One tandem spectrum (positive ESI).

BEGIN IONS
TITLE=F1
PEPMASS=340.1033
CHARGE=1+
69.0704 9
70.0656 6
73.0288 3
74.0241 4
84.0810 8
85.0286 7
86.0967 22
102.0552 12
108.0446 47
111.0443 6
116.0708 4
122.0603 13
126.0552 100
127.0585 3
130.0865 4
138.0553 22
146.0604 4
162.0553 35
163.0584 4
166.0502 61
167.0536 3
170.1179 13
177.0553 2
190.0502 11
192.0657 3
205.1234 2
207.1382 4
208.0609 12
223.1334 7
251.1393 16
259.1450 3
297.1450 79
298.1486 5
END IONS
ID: Ion formula probably C15H18NO8+. (p = 0.53). Observed at 124 s.
Peaks:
  208.0609 C10H10NO4+
  190.0502 C10H8NO3+
  166.0502 C8H8NO3+
  162.0553 C9H8NO2+
  146.0604 C9H8NO+
  138.0553 C7H8NO2+
  126.0552 C6H8NO2+
  122.0603 C7H8NO+
  116.0708 C5H10NO2+
  111.0443 C6H7O2+
  108.0446 C6H6NO+
  102.0552 C4H8NO2+
  86.0967 C5H12N+
  85.0286 C4H5O2+
  84.0810 C5H10N+
  70.0656 C4H8N+
  69.0704 C5H9+

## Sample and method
Sample origin: Mus musculus
Mass spectrometer: Q Exactive
Preparation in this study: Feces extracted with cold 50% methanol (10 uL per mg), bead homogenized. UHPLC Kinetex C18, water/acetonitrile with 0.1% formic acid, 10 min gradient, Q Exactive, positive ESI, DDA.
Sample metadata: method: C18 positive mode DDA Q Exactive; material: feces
Data set: Maternal Infant Mouse Antibiotics
